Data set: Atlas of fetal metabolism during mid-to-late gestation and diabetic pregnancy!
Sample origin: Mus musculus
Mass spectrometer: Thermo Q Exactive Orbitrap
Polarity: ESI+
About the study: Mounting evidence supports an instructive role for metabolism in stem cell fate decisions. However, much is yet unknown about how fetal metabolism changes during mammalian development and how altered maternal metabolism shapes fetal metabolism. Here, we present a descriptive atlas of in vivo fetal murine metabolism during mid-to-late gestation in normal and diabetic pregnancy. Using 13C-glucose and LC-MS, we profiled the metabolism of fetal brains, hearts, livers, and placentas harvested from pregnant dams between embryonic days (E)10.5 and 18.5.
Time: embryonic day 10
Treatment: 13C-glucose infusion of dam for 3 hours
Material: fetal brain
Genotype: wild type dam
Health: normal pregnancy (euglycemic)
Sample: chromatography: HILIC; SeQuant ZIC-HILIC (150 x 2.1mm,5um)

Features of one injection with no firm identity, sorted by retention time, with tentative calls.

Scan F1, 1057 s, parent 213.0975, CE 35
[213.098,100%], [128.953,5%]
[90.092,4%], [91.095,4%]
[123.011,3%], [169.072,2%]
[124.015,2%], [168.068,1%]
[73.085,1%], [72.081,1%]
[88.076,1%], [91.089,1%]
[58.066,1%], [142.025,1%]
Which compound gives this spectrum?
Ion formula C7H18NO4S+; adduct and structure open. What was isolated is the M+1 isotope of that ion.

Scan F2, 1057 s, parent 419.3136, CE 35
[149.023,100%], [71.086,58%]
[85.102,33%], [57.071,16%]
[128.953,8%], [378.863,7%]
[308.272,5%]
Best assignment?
Ranked ion formulas (unconfirmed): C26H43O4+ (84% of fragment height). Under C26H43O4+: main product ions: 149.023 C8H5O3+, 85.102 C6H13+, 71.086 C5H11+, 57.071 C4H9+. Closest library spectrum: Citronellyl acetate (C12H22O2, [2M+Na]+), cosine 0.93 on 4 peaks; too weak to name it.

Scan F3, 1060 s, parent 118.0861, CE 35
[74.061,100%] "C3H8NO+ (C2H4O lost)", [97.008,47%]
[68.704,26%]
Best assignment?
Ion formula C5H12NO2+; adduct and structure open. A better scan would help confirm this.

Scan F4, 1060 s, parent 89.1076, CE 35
[72.081,100%] "C4H10N+ (NH3 lost)"
Identity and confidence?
[M+H]+ of C4H12N2, probably Putrescine, NCCCCN. Likely class: Organonitrogen compounds. A better scan would help confirm this.
Possible structures for C4H12N2 [M+H]+ (probability): Putrescine, NCCCCN 83%; something else 17%

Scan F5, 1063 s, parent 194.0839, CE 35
[194.084,100%] "C7H16NO3S+ (precursor)", [72.081,52%] "C4H10N+ (C3H6O3S lost)"
[123.011,29%] "C3H7O3S+ (C4H9N lost)", [147.080,9%]
[135.044,8%], [141.021,5%]
[71.073,4%], [84.081,2%]
[180.208,1%], [58.065,1%]
[101.920,1%]
What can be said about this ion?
Tentative composition C7H16NO3S+.

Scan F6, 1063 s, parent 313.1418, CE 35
[91.054,100%] "C7H7+", [149.023,40%] "C8H5O3+ (C11H16O lost)"
[128.953,12%], [144.927,8%]
[260.948,8%], [193.133,4%]
Which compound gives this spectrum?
Likely Benzyl butyl phthalate, CCCCOC(=O)c1ccccc1C(=O)OCc1ccccc1 or a close isomer (C19H20O4, [M+H]+). Likely class: Benzene and substituted derivatives.
Possible structures for C19H20O4 [M+H]+ (probability): Benzyl butyl phthalate, CCCCOC(=O)c1ccccc1C(=O)OCc1ccccc1 85%; something else 15%

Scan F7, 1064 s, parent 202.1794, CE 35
[202.179,100%] "C11H24NO2+ (precursor)", [102.091,34%] "C5H12NO+ (C6H12O lost)"
[62.060,4%] "C2H8NO+ (C9H16O lost)", [142.831,3%]
[77.109,3%], [66.928,2%]
[63.902,2%]
Identity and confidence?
[M+H]+ of C11H23NO2, probably 4-Hydroxy-1-(2-hydroxyethyl)-2,2,6,6-tetramethylpiperidine, CC1(C)CC(O)CC(C)(C)N1CCO. The spectrum may be mixed.
Possible structures for C11H23NO2 [M+H]+ (probability): 4-Hydroxy-1-(2-hydroxyethyl)-2,2,6,6-tetramethylpiperidine, CC1(C)CC(O)CC(C)(C)N1CCO 75%; something else 25%

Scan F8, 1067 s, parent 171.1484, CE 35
[125.107,100%] "C7H13N2+ (C2H6O lost)", [171.149,82%] "C9H19N2O+ (precursor)"
[89.071,46%] "C3H9N2O+ (C6H10 lost)", [72.045,24%] "C3H6NO+ (C6H13N lost)"
[154.086,10%], [83.086,9%] "C6H11+ (C3H8N2O lost)"
[114.091,9%] "C6H12NO+ (C3H7N lost)", [126.091,6%] "C7H12NO+ (C2H7N lost)"
[142.085,6%], [130.957,5%]
[153.102,5%], [108.081,4%] "C7H10N+ (C2H9NO lost)"
[109.064,2%], [79.103,2%]
[89.046,2%], [101.097,2%]
[60.936,2%]
What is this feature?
Likely formula C9H18N2O ([M+H]+, ion C9H19N2O+). The spectrum may be mixed.

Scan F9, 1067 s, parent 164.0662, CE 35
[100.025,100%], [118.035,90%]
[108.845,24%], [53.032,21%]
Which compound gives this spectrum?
Likely magnesium adduct ion: MgC6H10N3O+. A better scan would help confirm this.

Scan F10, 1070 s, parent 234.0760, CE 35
[144.993,100%] "C3H6NaO3S+ (C4H11NO lost)", [234.075,33%] "C7H17NNaO4S+ (precursor)"
[112.073,14%] "C4H11NNaO+ (C3H6O3S lost)", [217.107,9%]
[173.081,7%], [155.070,4%]
[163.003,3%], [189.892,2%]
[145.039,2%], [145.013,2%]
Which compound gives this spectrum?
Tentatively C[N+](C)(CCO)CCCS(=O)(=O)[O-] (C7H17NO4S, [M+Na]+). Likely class: Organic sulfonic acids and derivatives.
Possible structures for C7H17NO4S [M+Na]+ (probability): C[N+](C)(CCO)CCCS(=O)(=O)[O-] 59%; something else 41%

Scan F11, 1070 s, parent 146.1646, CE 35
[72.081,100%] "C4H10N+ (C3H10N2 lost)", [112.112,32%]
[146.165,30%] "C7H20N3+ (precursor)", [129.139,27%] "C7H17N2+ (NH3 lost)"
[75.092,13%] "C3H11N2+ (C4H9N lost)", [128.071,7%]
Best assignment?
Likely spermidine, NCCCCNCCCN or a close isomer (C7H19N3, [M+H]+). Likely class: Organonitrogen compounds.
Possible structures for C7H19N3 [M+H]+ (probability): spermidine, NCCCCNCCCN 39%; something else 61%

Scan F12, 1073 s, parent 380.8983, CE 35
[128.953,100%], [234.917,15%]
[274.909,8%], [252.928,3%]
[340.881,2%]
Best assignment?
Likely inorganic or metal-containing ion.

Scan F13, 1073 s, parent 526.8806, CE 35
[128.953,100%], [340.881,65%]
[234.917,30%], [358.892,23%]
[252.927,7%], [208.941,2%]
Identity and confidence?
Likely inorganic or metal-containing ion.

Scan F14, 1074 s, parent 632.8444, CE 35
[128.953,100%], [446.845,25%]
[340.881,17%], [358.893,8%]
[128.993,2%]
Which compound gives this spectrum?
Likely inorganic or metal-containing ion.

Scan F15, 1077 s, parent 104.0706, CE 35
[86.060,100%] "C4H8NO+ (H2O lost)", [104.071,84%] "C4H10NO2+ (precursor)"
[58.066,37%] "C3H8N+ (CH2O2 lost)", [62.982,20%]
[57.034,11%] "C3H5O+ (CH5NO lost)", [72.050,10%]
[99.888,8%]
Best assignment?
Tentatively 3-aminoisobutanoic acid, CC(CN)C(=O)O (C4H9NO2, [M+H]+).
Possible structures for C4H9NO2 [M+H]+ (probability): 3-aminoisobutanoic acid, CC(CN)C(=O)O 61%; something else 39%

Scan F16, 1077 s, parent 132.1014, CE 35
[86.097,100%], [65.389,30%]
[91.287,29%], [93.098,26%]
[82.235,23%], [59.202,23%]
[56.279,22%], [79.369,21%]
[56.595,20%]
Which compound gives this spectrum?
Ion formula C6H14NO2+; adduct and structure open. A better scan would help confirm this. Some main peaks are unassigned, so the spectrum may be mixed. The spectrum may be mixed.

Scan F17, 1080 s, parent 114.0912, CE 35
[70.066,100%] "C4H8N+ (C2H4O lost)", [98.072,72%]
[88.076,36%] "C4H10NO+ (C2H2 lost)", [91.285,21%]
[100.158,19%], [76.667,16%]
[67.445,16%], [72.826,15%]
[61.682,15%]
Best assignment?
Tentative composition C6H12NO+.
Possible structures for C6H13NO2 [M+H-H2O]+ (probability): 4-(2-Hydroxyethyl)morpholine, OCCN1CCOCC1 30%; something else 70%

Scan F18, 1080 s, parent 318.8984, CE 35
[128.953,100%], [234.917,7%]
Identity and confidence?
Likely inorganic or metal-containing ion.

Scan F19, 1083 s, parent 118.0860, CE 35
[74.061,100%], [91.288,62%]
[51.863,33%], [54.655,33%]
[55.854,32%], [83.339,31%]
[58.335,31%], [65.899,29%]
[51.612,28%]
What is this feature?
Ion formula C5H12NO2+; adduct and structure open. A better scan would help confirm this. Some main peaks are unassigned, so the spectrum may be mixed.
